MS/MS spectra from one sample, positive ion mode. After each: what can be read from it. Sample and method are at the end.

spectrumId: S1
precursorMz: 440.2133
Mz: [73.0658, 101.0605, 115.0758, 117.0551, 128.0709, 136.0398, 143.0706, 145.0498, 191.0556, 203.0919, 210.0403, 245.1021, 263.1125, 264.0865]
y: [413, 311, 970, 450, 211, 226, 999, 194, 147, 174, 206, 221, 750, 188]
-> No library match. Candidate ion formulas, none certain: C18H34NO11+ (97% of fragment height). Small ions: 117.0551 C5H9O3+, 101.0605 C5H9O2+, 73.0658 C4H9O+. Retention time: 290 s.

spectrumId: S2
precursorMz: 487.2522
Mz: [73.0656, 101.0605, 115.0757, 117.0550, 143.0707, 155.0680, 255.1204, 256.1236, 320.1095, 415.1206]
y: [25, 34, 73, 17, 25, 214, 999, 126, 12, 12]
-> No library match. Candidate ion formulas, none certain: C22H40NaO10+ (96% of fragment height). Retention time: 297 s.

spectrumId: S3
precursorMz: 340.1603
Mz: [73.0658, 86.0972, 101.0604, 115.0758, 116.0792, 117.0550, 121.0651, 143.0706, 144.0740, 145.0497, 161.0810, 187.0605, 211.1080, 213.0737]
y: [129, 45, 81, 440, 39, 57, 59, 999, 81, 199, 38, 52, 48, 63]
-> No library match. Candidate ion formulas, none certain: C13H26NO9+ (79% of fragment height). The first would be C13H22O9 as [M+NH4]+. Under C13H26NO9+: fragment formulas: 187.0605 C8H11O5+, 145.0497 C6H9O4+, 121.0651 C8H9O+, 117.0550 C5H9O3+, 115.0758 C6H11O2+, 101.0604 C5H9O2+, 73.0658 C4H9O+. Retention time: 289 s.

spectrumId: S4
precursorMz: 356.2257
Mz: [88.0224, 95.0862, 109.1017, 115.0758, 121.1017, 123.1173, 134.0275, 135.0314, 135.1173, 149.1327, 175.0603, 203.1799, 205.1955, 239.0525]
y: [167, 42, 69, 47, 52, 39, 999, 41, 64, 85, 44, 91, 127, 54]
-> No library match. Candidate ion formulas, none certain: C19H34NO3S+ (92% of fragment height). The first would be C19H33NO3S as [M+H]+. Under C19H34NO3S+: peaks explained: 205.1955 C15H25+, 203.1799 C15H23+, 149.1327 C11H17+, 135.1173 C10H15+, 134.0275 C4H8NO2S+, 121.1017 C9H13+, 115.0758 C6H11O2+, 109.1017 C8H13+, 95.0862 C7H11+, 88.0224 C3H6NS+. Retention time: 293 s.

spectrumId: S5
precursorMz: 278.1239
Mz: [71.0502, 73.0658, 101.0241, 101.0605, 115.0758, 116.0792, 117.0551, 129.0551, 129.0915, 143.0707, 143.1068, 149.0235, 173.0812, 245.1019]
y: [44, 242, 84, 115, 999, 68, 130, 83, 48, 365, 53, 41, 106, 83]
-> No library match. Candidate ion formulas, none certain: C11H20NO7+ (90% of fragment height). The first would be C11H19NO7 as [M+H]+. Under C11H20NO7+: main product ions: 173.0812 C8H13O4+, 149.0235 C8H5O3+, 143.1068 C8H15O2+, 129.0915 C7H13O2+, 129.0551 C6H9O3+, 117.0551 C5H9O3+, 115.0758 C6H11O2+, 101.0605 C5H9O2+, 101.0241 C4H5O3+, 73.0658 C4H9O+, 71.0502 C4H7O+. Retention time: 296 s.

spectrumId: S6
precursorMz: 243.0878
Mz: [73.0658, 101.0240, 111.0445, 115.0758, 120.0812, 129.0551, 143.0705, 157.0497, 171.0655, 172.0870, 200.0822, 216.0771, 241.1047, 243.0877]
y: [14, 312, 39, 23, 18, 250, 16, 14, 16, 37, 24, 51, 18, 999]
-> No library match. Candidate ion formulas, none certain: C11H15O6+ (73% of fragment height). Precursor loses HCN to 216.0771. Small ions: 172.0870 C10H10N3+, 120.0812 C8H10N+, 101.0240 C4H5O3+. Retention time: 289 s.

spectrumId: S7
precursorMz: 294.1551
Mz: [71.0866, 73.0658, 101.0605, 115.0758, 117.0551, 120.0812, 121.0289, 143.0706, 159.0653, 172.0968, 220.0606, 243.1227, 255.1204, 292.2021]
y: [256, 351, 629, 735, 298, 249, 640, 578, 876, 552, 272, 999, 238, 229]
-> Best ion formula, uncertain: C12H24NO7+. A better scan would help confirm this. Retention time: 292 s.
Fragment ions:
  m/z 172.0968 C8H14NO3+ loss of C4H10O4
  m/z 159.0653 C7H11O4+ loss of C5H13NO3
  m/z 121.0289 C7H5O2+ loss of C5H19NO5
  m/z 117.0551 C5H9O3+ loss of C7H15NO4
  m/z 115.0758 C6H11O2+ loss of C6H13NO5
  m/z 101.0605 C5H9O2+ loss of C7H15NO5
  m/z 73.0658 C4H9O+
  m/z 71.0866 C5H11+

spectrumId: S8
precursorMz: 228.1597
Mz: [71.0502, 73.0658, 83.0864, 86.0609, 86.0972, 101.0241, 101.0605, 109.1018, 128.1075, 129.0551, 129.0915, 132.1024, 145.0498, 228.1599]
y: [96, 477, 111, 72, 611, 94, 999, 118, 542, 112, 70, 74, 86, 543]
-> Best ion formula, uncertain: C12H22NO3+. The call may need more than this one scan. Retention time: 294 s.
Fragment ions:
  m/z 228.1599 precursor
  m/z 132.1024 C6H14NO2+ loss of C6H8O
  m/z 129.0915 C7H13O2+ loss of C5H9NO
  m/z 129.0551 C6H9O3+ loss of C6H13N
  m/z 128.1075 C7H14NO+ loss of C5H8O2
  m/z 109.1018 C8H13+ loss of C4H9NO3
  m/z 101.0605 C5H9O2+ loss of C7H13NO
  m/z 101.0241 C4H5O3+ loss of C8H17N
  m/z 86.0972 C5H12N+ loss of C7H10O3
  m/z 86.0609 C4H8NO+ loss of C8H14O2
  m/z 83.0864 C6H11+ loss of C6H11NO3
  m/z 73.0658 C4H9O+ loss of C8H13NO2
  m/z 71.0502 C4H7O+ loss of C8H15NO2

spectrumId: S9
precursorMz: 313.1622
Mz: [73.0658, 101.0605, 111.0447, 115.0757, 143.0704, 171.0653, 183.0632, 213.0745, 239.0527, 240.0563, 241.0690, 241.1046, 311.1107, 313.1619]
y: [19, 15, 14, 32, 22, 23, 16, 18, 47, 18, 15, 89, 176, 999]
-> Ion C14H26NaO6+, likely [M+Na]+ of C14H26O6; structure open. Retention time: 298 s.

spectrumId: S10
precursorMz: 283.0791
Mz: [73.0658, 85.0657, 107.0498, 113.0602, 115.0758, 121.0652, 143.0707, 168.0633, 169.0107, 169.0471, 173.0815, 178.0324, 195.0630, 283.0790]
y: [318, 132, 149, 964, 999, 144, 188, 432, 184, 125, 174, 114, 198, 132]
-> Best ion formula, uncertain: C11H16NaO7+. Another ion of the same compound would help confirm this. Retention time: 298 s.
Fragment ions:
  m/z 283.0790 precursor
  m/z 195.0630 C8H12NaO4+ loss of C3H4O3
  m/z 173.0815 C8H13O4+ loss of C3H3NaO3
  m/z 169.0471 C6H10NaO4+ loss of C5H6O3
  m/z 169.0107 C5H6NaO5+ loss of C6H10O2
  m/z 121.0652 C8H9O+ loss of C3H7NaO6
  m/z 115.0758 C6H11O2+ loss of C5H5NaO5
  m/z 113.0602 C6H9O2+ loss of C5H7NaO5
  m/z 107.0498 C7H7O+ loss of C4H9NaO6
  m/z 85.0657 C5H9O+ loss of C6H7NaO6
  m/z 73.0658 C4H9O+

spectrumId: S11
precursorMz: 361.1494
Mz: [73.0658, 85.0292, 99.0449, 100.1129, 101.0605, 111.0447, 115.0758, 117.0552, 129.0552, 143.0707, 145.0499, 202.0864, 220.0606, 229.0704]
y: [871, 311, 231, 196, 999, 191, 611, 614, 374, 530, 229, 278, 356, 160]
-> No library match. No confident formula. Small ions: 117.0552 C5H9O3+, 101.0605 C5H9O2+, 100.1129 C6H14N+, 99.0449 C5H7O2+, 85.0292 C4H5O2+, 73.0658 C4H9O+. Retention time: 289 s.

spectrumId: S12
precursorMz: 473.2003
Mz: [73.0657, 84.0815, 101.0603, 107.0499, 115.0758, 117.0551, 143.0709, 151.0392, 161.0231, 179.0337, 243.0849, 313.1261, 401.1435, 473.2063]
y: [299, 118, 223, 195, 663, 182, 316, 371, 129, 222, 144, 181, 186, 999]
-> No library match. No confident formula. Small ions: 117.0551 C5H9O3+, 107.0499 C7H7O+, 84.0815 C5H10N+, 73.0657 C4H9O+. Often a marker: 84.0815 (lysine or pipecolate immonium); isomers are possible. Retention time: 298 s.

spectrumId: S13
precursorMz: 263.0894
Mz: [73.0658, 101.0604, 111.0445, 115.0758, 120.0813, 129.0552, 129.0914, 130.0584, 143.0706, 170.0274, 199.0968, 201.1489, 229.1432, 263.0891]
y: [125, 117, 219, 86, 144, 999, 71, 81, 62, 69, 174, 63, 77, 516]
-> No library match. No confident formula. Small ions: 120.0813 C8H10N+, 101.0604 C5H9O2+, 73.0658 C4H9O+. Retention time: 295 s.

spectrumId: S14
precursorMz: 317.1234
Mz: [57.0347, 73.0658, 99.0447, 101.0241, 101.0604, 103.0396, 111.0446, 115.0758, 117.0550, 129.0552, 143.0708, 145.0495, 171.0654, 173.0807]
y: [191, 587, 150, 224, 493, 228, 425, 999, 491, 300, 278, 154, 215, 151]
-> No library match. No confident formula. Precursor loses C6H10O4 to 171.0654. Small ions: 117.0550 C5H9O3+, 103.0396 C4H7O3+, 101.0604 C5H9O2+, 101.0241 C4H5O3+, 73.0658 C4H9O+, 57.0347 C3H5O+. Retention time: 291 s.

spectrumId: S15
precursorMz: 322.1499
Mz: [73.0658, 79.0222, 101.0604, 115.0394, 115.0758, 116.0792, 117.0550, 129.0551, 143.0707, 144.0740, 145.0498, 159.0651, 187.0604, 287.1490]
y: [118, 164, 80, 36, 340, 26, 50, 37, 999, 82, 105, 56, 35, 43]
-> Best ion formula, uncertain: C13H24NO8+. Retention time: 288 s.
Fragment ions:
  m/z 159.0651 C7H11O4+ loss of C6H13NO4
  m/z 145.0498 C6H9O4+ loss of C7H15NO4
  m/z 117.0550 C5H9O3+
  m/z 115.0758 C6H11O2+
  m/z 101.0604 C5H9O2+
  m/z 73.0658 C4H9O+

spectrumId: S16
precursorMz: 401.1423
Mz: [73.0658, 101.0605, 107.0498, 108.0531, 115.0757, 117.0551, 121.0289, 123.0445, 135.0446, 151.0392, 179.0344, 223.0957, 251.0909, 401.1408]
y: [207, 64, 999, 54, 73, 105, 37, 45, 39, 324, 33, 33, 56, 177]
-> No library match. Candidate ion formulas, none certain: C16H26NaO10+ (93% of fragment height). Small ions: 117.0551 C5H9O3+, 101.0605 C5H9O2+, 73.0658 C4H9O+. Retention time: 288 s.

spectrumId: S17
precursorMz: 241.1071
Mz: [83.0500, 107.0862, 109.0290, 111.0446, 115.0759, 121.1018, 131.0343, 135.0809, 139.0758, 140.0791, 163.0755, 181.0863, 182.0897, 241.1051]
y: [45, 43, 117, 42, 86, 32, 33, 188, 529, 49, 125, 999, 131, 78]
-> Best ion formula, uncertain: C12H17O5+. Retention time: 296 s.
Fragment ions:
  m/z 241.1051 precursor
  m/z 181.0863 C10H13O3+ loss of C2H4O2
  m/z 163.0755 C10H11O2+ loss of C2H6O3
  m/z 139.0758 C8H11O2+ loss of C4H6O3
  m/z 135.0809 C9H11O+ loss of C3H6O4
  m/z 115.0759 C6H11O2+ loss of C6H6O3
  m/z 111.0446 C6H7O2+ loss of C6H10O3
  m/z 109.0290 C6H5O2+ loss of C6H12O3
  m/z 107.0862 C8H11+ loss of C4H6O5
  m/z 83.0500 C5H7O+ loss of C7H10O4

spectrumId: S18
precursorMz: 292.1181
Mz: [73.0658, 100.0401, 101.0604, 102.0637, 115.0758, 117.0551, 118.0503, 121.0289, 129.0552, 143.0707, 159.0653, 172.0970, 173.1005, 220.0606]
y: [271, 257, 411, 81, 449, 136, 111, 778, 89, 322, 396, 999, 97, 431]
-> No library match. Candidate ion formulas, none certain: C15H18NO5+ (91% of fragment height). The first would be C15H17NO5 as [M+H]+. Under C15H18NO5+: peaks explained: 220.0606 C11H10NO4+, 172.0970 C8H14NO3+, 159.0653 C7H11O4+, 129.0552 C6H9O3+, 121.0289 C7H5O2+, 118.0503 C4H8NO3+, 117.0551 C5H9O3+, 115.0758 C6H11O2+, 101.0604 C5H9O2+, 100.0401 C4H6NO2+, 73.0658 C4H9O+. Retention time: 294 s.

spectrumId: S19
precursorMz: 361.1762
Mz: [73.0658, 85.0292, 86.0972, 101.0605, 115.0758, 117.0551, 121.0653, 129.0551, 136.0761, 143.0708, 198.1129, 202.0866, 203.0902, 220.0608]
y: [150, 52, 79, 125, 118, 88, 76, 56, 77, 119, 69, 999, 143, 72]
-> Best ion formula, uncertain: C19H25N2O5+. Retention time: 292 s.
Fragment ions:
  m/z 220.0608 C11H10NO4+ loss of C8H15NO
  m/z 202.0866 C12H12NO2+ loss of C7H13NO3
  m/z 198.1129 C10H16NO3+ loss of C9H9NO2
  m/z 136.0761 C8H10NO+
  m/z 129.0551 C6H9O3+
  m/z 121.0653 C8H9O+
  m/z 117.0551 C5H9O3+
  m/z 115.0758 C6H11O2+
  m/z 101.0605 C5H9O2+
  m/z 86.0972 C5H12N+
  m/z 85.0292 C4H5O2+
  m/z 73.0658 C4H9O+

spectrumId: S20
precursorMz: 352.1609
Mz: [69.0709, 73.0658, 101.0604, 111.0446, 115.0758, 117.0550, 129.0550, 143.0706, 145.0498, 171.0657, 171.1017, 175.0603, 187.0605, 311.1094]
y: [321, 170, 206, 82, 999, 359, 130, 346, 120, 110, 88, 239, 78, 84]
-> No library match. Candidate ion formulas, none certain: C14H26NO9+ (93% of fragment height). Under C14H26NO9+: fragments: 187.0605 C8H11O5+, 175.0603 C7H11O5+, 171.1017 C9H15O3+, 171.0657 C8H11O4+, 145.0498 C6H9O4+, 129.0550 C6H9O3+, 117.0550 C5H9O3+, 115.0758 C6H11O2+, 111.0446 C6H7O2+, 101.0604 C5H9O2+, 73.0658 C4H9O+, 69.0709 C5H9+. Retention time: 295 s.

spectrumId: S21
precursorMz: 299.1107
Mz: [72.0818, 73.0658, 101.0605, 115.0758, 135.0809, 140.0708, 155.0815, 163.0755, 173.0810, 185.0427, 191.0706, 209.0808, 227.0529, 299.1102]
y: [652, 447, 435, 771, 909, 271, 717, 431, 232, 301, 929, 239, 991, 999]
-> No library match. No confident formula. Small ions: 101.0605 C5H9O2+, 73.0658 C4H9O+, 72.0818 C4H10N+. Retention time: 294 s.

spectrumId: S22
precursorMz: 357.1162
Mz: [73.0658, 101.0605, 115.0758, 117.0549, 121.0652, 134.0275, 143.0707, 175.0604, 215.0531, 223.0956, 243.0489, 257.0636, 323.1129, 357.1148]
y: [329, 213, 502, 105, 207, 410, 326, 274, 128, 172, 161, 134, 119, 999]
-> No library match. No confident formula. Small ions: 117.0549 C5H9O3+, 101.0605 C5H9O2+, 73.0658 C4H9O+. Retention time: 291 s.

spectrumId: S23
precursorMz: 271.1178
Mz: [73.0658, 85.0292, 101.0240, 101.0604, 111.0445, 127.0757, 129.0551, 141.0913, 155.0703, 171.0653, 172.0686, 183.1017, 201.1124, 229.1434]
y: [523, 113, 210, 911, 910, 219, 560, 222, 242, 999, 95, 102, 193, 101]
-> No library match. Candidate ion formulas, none certain: C13H19O6+ (90% of fragment height). The first would be C13H18O6 as [M+H]+. Under C13H19O6+: peaks explained: 201.1124 C10H17O4+, 183.1017 C10H15O3+, 171.0653 C8H11O4+, 155.0703 C8H11O3+, 141.0913 C8H13O2+, 129.0551 C6H9O3+, 127.0757 C7H11O2+, 111.0445 C6H7O2+, 101.0604 C5H9O2+, 101.0240 C4H5O3+, 85.0292 C4H5O2+, 73.0658 C4H9O+. Retention time: 293 s.

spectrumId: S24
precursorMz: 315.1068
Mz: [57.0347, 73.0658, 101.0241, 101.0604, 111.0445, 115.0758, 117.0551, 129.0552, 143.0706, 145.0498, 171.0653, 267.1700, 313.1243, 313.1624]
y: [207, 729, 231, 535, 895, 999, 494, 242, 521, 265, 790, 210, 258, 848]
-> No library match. No confident formula. Small ions: 117.0551 C5H9O3+, 101.0241 C4H5O3+, 73.0658 C4H9O+, 57.0347 C3H5O+. Retention time: 295 s.

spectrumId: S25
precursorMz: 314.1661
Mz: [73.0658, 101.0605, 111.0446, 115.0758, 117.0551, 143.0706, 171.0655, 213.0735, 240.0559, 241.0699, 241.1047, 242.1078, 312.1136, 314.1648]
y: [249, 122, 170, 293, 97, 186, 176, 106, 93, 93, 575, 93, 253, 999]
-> Ion C14H26NaO6+, likely [M+Na]+ of C14H26O6; structure open. What was isolated is the M+1 isotope of that ion. Retention time: 298 s.

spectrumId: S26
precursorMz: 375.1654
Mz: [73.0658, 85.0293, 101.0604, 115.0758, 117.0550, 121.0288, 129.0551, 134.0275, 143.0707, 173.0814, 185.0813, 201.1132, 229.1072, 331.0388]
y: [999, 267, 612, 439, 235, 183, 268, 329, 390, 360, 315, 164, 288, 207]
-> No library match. Candidate ion formulas, none certain: C17H27O9+ (86% of fragment height); C18H23N4O5+ (90% of fragment height). The first would be C17H26O9 as [M+H]+. Under C17H27O9+: assigned ions: 229.1072 C11H17O5+, 201.1132 C10H17O4+, 185.0813 C9H13O4+, 173.0814 C8H13O4+, 129.0551 C6H9O3+, 121.0288 C7H5O2+, 117.0550 C5H9O3+, 115.0758 C6H11O2+, 101.0604 C5H9O2+, 85.0293 C4H5O2+, 73.0658 C4H9O+. Precursor loses C6H10O4 to 229.1072. Retention time: 290 s.

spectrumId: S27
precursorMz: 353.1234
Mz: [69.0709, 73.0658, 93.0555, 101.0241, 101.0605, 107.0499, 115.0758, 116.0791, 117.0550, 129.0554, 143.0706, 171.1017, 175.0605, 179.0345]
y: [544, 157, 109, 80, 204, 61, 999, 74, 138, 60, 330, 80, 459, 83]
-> Best ion formula, uncertain: C17H21O8+. Retention time: 291 s.
Fragment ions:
  m/z 179.0345 C9H7O4+ loss of C8H14O4
  m/z 175.0605 C7H11O5+ loss of C10H10O3
  m/z 171.1017 C9H15O3+ loss of C8H6O5
  m/z 129.0554 C6H9O3+
  m/z 117.0550 C5H9O3+
  m/z 115.0758 C6H11O2+
  m/z 107.0499 C7H7O+
  m/z 101.0605 C5H9O2+
  m/z 101.0241 C4H5O3+
  m/z 93.0555 C3H9O3+
  m/z 73.0658 C4H9O+
  m/z 69.0709 C5H9+

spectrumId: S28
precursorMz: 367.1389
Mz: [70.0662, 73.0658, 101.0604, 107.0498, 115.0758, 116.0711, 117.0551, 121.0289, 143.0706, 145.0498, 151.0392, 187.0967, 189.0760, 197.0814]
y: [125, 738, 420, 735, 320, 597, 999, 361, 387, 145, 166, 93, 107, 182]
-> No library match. No confident formula. Small ions: 117.0551 C5H9O3+, 116.0711 C5H10NO2+, 101.0604 C5H9O2+, 73.0658 C4H9O+, 70.0662 C4H8N+. Retention time: 289 s.

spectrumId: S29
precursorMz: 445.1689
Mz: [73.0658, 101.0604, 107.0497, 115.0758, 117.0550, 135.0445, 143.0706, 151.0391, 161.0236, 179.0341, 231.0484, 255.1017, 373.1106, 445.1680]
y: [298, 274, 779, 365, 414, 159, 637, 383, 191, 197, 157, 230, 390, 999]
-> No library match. Candidate ion formulas, none certain: C18H30NaO11+ (97% of fragment height). Small ions: 117.0550 C5H9O3+, 101.0604 C5H9O2+, 73.0658 C4H9O+. Retention time: 297 s.

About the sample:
Organism: Fusarium fujikuroi
MS platform: Q Exactive
Run details: treatment: conditioned medium of R. solanacearum ΔrmyA mutant (no ralsolamycin); material: culture extract; medium: high-nitrogen ICI medium (60 mM NH4NO3)
Title: Fusarium
